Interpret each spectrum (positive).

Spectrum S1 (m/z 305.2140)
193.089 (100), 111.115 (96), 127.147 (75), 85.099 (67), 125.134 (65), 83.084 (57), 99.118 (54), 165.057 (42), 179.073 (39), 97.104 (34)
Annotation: Best ion formula, uncertain: C16H33O3S+. A better scan would help confirm this. Eluted at 307 s.

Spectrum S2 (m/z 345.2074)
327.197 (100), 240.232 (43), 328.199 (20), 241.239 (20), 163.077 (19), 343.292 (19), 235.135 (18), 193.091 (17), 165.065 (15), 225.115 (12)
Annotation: Best ion formula, uncertain: C21H29O4+. A better scan would help confirm this. Eluted at 307 s.

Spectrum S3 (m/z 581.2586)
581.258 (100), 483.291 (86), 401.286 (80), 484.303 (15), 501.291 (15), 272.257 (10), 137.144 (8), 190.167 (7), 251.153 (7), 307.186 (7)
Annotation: Best ion formula, uncertain: C24H46NaO12S+. A better scan would help confirm this. (p = 0.73). Eluted at 307 s.
Annotated peaks: m/z 581.258 C24H46NaO12S+ (precursor); m/z 501.291 C22H45O12+; m/z 483.291 C24H44NaO8+; m/z 307.186 C16H28NaO4+

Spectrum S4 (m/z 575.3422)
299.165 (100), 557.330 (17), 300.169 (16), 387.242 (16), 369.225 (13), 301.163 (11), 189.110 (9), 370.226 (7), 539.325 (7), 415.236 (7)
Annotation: Ion formula C29H51O11+; adduct and structure open. Likely class: Glycerolipids. A better scan would help confirm this. (p = 0.94). Eluted at 309 s.
Annotated peaks: m/z 557.330 C29H49O10+; m/z 539.325 C29H47O9+; m/z 369.225 C20H33O6+; m/z 301.163 C15H25O6+; m/z 299.165 C19H23O3+

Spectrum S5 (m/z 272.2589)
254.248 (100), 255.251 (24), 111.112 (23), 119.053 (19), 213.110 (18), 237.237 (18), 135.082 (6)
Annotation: Ion formula C16H34NO2+; adduct and structure open. A better scan would help confirm this. Eluted at 309 s.

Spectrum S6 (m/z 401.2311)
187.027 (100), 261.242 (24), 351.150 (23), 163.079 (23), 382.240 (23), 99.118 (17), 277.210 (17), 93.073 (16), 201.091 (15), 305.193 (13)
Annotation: Best ion formula, uncertain: C24H33O5+. A better scan would help confirm this. Much of the strong signal is not assigned to this ion. Eluted at 309 s.

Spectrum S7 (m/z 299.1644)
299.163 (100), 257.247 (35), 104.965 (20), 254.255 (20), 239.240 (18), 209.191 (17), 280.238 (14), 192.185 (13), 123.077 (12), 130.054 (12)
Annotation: Best ion formula, uncertain: C19H23O3+. A better scan would help confirm this. Much of the strong signal is not assigned to this ion. Eluted at 310 s.

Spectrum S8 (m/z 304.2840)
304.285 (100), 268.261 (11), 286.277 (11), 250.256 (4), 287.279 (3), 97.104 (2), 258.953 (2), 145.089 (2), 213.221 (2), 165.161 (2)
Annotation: Likely formula C17H37NO3 ([M+H]+, ion C17H38NO3+). Eluted at 311 s.

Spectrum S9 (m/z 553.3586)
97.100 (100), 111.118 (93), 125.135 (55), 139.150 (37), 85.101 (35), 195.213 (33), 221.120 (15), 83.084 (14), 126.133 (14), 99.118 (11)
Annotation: Fragments with one fitting formula: 111.118 C8H15+, 97.100 C7H13+, 85.101 C6H13+, 83.084 C6H11+. Formula: undetermined. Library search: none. Eluted at 312 s.

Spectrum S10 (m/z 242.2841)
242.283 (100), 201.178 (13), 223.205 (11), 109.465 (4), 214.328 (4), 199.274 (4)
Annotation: Best ion formula, uncertain: C16H36N+. A better scan would help confirm this. Eluted at 315 s.

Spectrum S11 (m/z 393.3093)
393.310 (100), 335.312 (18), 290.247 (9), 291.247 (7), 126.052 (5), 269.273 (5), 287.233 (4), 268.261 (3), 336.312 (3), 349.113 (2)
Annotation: Best ion formula, uncertain: C21H42N2NaO3+. Eluted at 315 s.

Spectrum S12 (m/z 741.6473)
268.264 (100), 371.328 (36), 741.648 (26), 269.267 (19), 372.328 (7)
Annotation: Best ion formula, uncertain: C42H85N4O6+. (p = 0.81). Eluted at 316 s.
Ranked candidates for C21H42N2O3 [2M+H]+: Myristamidopropyl betaine, CCCCCCCCCCCCCC(=O)NCCC[N+](C)(C)CC(=O)[O-]: 30%; not listed: 70%
Annotated peaks: m/z 741.648 C42H85N4O6+ (precursor); m/z 372.328 C25H42NO+; m/z 268.264 C17H34NO+

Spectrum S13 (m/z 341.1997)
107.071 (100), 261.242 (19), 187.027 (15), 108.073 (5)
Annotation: [M+H]+ of C15H32O6S; a weak lead is 2-(2-undecoxyethoxy)ethyl hydrogen sulfate, CCCCCCCCCCCOCCOCCOS(=O)(=O)O or something close to it. Likely class: Organic sulfuric acids and derivatives. (p = 0.59). Eluted at 317 s.
Ranked candidates for C15H32O6S [M+H]+: 2-(2-undecoxyethoxy)ethyl hydrogen sulfate, CCCCCCCCCCCOCCOCCOS(=O)(=O)O: 59%; not listed: 41%
Annotated peaks: m/z 261.242 C15H33O3+; m/z 187.027 C4H11O6S+; m/z 107.071 C4H11O3+

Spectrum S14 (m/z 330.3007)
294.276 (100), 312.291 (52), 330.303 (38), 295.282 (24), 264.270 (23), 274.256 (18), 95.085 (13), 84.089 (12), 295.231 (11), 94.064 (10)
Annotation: Ion formula C19H40NO3+; adduct and structure open. A better scan would help confirm this. (p = 0.91). Eluted at 318 s.
Ranked candidates for C19H39NO3 [M+H]+: Penaresidin A, CCC(C)C(O)CCCCCCCCCCC1NC(CO)C1O: 7%; Penaresidin B, CC(C)CC(O)CCCCCCCCCCC1NC(CO)C1O: 6%; 3,4-dihydroxy-N-pentadecylbutanamide, CCCCCCCCCCCCCCCNC(=O)CC(O)CO: 4%; CCCCCCCCCCCCCCC(O)CC(=O)NCCO (in silico): 3%; not listed: 80%
Annotated peaks: m/z 330.303 C19H40NO3+ (precursor); m/z 312.291 C19H38NO2+; m/z 294.276 C19H36NO+; m/z 264.270 C18H34N+; m/z 95.085 C7H11+; m/z 94.064 C6H8N+

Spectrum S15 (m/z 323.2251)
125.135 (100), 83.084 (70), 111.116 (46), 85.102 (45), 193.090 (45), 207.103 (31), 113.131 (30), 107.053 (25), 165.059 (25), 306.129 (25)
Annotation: Fragments with one fitting formula: 111.116 C8H15+, 85.102 C6H13+. Formula: undetermined. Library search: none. Eluted at 319 s.

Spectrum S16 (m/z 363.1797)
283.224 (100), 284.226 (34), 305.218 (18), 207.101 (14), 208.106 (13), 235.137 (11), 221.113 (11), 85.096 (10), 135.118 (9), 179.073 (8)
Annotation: Likely formula C15H32O6S ([M+Na]+, ion C15H32NaO6S+). A better scan would help confirm this. (p = 0.79). Eluted at 320 s.
Ranked candidates for C15H32O6S [M+Na]+: 2-(2-undecoxyethoxy)ethyl hydrogen sulfate, CCCCCCCCCCCOCCOCCOS(=O)(=O)O: 18%; (3-dodecoxy-2-hydroxypropyl) hydrogen sulfate, CCCCCCCCCCCCOCC(O)COS(=O)(=O)O: 9%; (2-dodecoxy-3-hydroxypropyl) hydrogen sulfate, CCCCCCCCCCCCOC(CO)COS(=O)(=O)O: 3%; not listed: 70%
Annotated peaks: m/z 283.224 C15H32NaO3+; m/z 235.137 C11H23O3S+; m/z 179.073 C7H15O3S+; m/z 135.118 C10H15+

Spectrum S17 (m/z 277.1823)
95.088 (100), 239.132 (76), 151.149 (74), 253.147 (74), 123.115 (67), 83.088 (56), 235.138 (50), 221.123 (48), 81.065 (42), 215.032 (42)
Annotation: Fragments with one fitting formula: 151.149 C11H19+. Formula: undetermined. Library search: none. Eluted at 320 s.

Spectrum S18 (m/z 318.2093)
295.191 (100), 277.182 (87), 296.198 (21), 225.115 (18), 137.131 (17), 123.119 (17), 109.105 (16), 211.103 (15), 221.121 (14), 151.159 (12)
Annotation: Best ion formula, uncertain: C16H32NO3S+. A better scan would help confirm this. Much of the strong signal is not assigned to this ion. Eluted at 322 s.

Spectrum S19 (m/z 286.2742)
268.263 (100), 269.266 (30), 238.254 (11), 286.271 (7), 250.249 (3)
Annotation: Likely formula C17H35NO2 ([M+H]+, ion C17H36NO2+). A better scan would help confirm this. (p = 0.89). Eluted at 323 s.
Annotated peaks: m/z 286.271 C17H36NO2+ (precursor); m/z 268.263 C17H34NO+; m/z 238.254 C16H32N+

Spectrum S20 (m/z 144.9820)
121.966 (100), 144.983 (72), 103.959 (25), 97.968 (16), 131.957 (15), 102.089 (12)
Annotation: Reads as iron adduct ion (FeC3H7NO2+). (p = 0.95). Eluted at 325 s.

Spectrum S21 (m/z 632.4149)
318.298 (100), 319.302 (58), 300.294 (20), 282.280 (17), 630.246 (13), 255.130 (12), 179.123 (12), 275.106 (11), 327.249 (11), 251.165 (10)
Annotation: Best ion formula, uncertain: C36H58NO8+. (p = 0.57). Eluted at 328 s.
Annotated peaks: m/z 318.298 C18H40NO3+; m/z 282.280 C18H36NO+; m/z 275.106 C19H15O2+; m/z 251.165 C15H23O3+

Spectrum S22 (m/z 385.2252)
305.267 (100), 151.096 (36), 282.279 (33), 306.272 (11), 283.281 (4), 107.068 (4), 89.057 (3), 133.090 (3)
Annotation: [M+H]+ of C17H36O7S; a weak lead is 2-[2-(2-undecoxyethoxy)ethoxy]ethyl hydrogen sulfate, CCCCCCCCCCCOCCOCCOCCOS(=O)(=O)O or something close to it. Likely class: Organic sulfuric acids and derivatives. A better scan would help confirm this. (p = 0.62). Eluted at 328 s.
Ranked candidates for C17H36O7S [M+H]+: 2-[2-(2-undecoxyethoxy)ethoxy]ethyl hydrogen sulfate, CCCCCCCCCCCOCCOCCOCCOS(=O)(=O)O: 62%; not listed: 38%
Annotated peaks: m/z 305.267 C17H37O4+; m/z 151.096 C6H15O4+

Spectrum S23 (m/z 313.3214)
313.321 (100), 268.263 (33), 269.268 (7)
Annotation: Likely formula C19H40N2O ([M+H]+, ion C19H41N2O+). A better scan would help confirm this. (p = 0.82). Eluted at 331 s.
Ranked candidates for C19H40N2O [M+H]+: N-[3-(dimethylamino)propyl]tetradecanamide, CCCCCCCCCCCCCC(=O)NCCCN(C)C: 11%; not listed: 89%
Annotated peaks: m/z 313.321 C19H41N2O+ (precursor); m/z 268.263 C17H34NO+

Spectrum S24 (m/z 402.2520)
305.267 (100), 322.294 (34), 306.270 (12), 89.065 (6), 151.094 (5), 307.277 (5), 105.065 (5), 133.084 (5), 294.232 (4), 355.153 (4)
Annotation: Likely formula C17H36O7S ([M+NH4]+, ion C17H40NO7S+). Likely class: Organic sulfuric acids and derivatives. This ion alone may not settle the call. (p = 0.87). Eluted at 332 s.
Annotated peaks: m/z 305.267 C17H37O4+

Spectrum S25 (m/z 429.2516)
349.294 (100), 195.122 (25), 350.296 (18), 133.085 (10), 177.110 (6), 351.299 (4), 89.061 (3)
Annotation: [M+H]+ of C19H40O8S; a weak lead is CCCCCCCCCCCOCCOCCOCCOCCOS(=O)(=O)O or something close to it. (p = 0.54). Eluted at 333 s.
Ranked candidates for C19H40O8S [M+H]+: CCCCCCCCCCCOCCOCCOCCOCCOS(=O)(=O)O: 54%; not listed: 46%
Annotated peaks: m/z 349.294 C19H41O5+; m/z 195.122 C8H19O5+; m/z 133.085 C6H13O3+

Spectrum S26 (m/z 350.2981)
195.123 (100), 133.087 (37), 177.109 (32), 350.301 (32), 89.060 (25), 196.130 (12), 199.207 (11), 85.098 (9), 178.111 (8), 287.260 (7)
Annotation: Likely formula C19H40O5 ([M+H]+, ion C19H41O5+). The selected precursor is its M+1 isotope peak. (p = 0.77). Eluted at 334 s.

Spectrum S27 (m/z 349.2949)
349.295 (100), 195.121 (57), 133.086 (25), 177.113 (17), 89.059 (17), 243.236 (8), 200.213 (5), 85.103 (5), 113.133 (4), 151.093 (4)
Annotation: [M+H]+ of C19H40O5; a weak lead is 2-[2-[2-(2-undecoxyethoxy)ethoxy]ethoxy]ethanol, CCCCCCCCCCCOCCOCCOCCOCCO or something close to it. Likely class: Organooxygen compounds. (p = 0.52). Eluted at 335 s.
Ranked candidates for C19H40O5 [M+H]+: 2-[2-[2-(2-undecoxyethoxy)ethoxy]ethoxy]ethanol, CCCCCCCCCCCOCCOCCOCCOCCO: 47%; 2-[2-[2-[2-(4-methyldecoxy)ethoxy]ethoxy]ethoxy]ethanol, CCCCCCC(C)CCCOCCOCCOCCOCCO: 4%; 2-[2-[2-[2-(3-methyldecoxy)ethoxy]ethoxy]ethoxy]ethanol, CCCCCCCC(C)CCOCCOCCOCCOCCO: 4%; not listed: 45%
Annotated peaks: m/z 349.295 C19H41O5+ (precursor); m/z 195.121 C8H19O5+; m/z 113.133 C8H17+

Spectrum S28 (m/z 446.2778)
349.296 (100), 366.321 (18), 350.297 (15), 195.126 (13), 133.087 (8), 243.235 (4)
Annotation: Best ion formula, uncertain: C19H44NO8S+. This ion alone may not settle the call. (p = 0.85). Eluted at 335 s.
Annotated peaks: m/z 349.296 C19H41O5+; m/z 133.087 C6H13O3+

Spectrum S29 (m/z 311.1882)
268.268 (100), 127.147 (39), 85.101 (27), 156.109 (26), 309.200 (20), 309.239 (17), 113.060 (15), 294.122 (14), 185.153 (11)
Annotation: Fragments with one fitting formula: 127.147 C9H19+, 85.101 C6H13+. Formula: undetermined. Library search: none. Eluted at 335 s.

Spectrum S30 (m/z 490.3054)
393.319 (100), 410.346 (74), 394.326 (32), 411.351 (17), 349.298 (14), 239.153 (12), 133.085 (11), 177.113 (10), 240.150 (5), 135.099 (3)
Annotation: Likely formula C21H44O9S ([M+NH4]+, ion C21H48NO9S+). Eluted at 337 s.

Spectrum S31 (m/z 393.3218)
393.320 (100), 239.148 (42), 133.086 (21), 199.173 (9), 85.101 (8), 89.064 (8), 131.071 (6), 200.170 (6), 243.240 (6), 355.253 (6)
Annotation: Likely formula C21H44O6 ([M+H]+, ion C21H45O6+). Likely class: Organooxygen compounds. (p = 0.86). Eluted at 338 s.
Ranked candidates for C21H44O6 [M+H]+: 2-[2-[2-[2-(2-undecoxyethoxy)ethoxy]ethoxy]ethoxy]ethanol, CCCCCCCCCCCOCCOCCOCCOCCOCCO: 38%; CCCCCCCC(C)CCOCCOCCOCCOCCOCCO: 6%; CCCCCCCCCC(C)OCCOCCOCCOCCOCCO: 4%; CCCCCCCC(CC)COCCOCCOCCOCCOCCO: 3%; CCCCCCCCC(C)COCCOCCOCCOCCOCCO: 3%; not listed: 46%
Annotated peaks: m/z 393.320 C21H45O6+ (precursor); m/z 239.148 C10H23O6+; m/z 85.101 C6H13+

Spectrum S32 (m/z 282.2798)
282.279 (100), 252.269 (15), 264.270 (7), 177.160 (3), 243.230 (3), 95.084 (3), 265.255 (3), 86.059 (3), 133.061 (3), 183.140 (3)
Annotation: Ion formula C18H36NO+; adduct and structure open. Eluted at 339 s.

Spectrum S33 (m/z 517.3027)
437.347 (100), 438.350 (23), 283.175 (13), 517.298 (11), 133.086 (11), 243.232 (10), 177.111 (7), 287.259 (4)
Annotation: Likely formula C23H48O10S ([M+H]+, ion C23H49O10S+). Likely class: Organic sulfuric acids and derivatives. (p = 0.90). Eluted at 340 s.
Ranked candidates for C23H48O10S [M+H]+: CCCCCCCCCCCOCCOCCOCCOCCOCCOCCOS(=O)(=O)O (in silico): 18%; not listed: 82%
Annotated peaks: m/z 517.298 C23H49O10S+ (precursor); m/z 437.347 C23H49O7+; m/z 283.175 C12H27O7+; m/z 243.232 C15H31O2+; m/z 177.111 C8H17O4+; m/z 133.086 C6H13O3+

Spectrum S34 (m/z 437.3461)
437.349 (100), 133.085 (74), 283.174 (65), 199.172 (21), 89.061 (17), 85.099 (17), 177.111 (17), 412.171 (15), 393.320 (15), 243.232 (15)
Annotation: Likely formula C23H48O7 ([M+H]+, ion C23H49O7+). Eluted at 341 s.

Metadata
Sample origin: Homo sapiens
Instrument: maXis
Preparation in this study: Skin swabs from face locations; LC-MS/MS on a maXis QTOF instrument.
Treatment: Colgate facial cleanser
Time: day 14, 0 hours after use
Material: facial skin swab
Data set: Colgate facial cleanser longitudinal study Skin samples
Tags: Facial cleanser, skin, temporal
MassIVE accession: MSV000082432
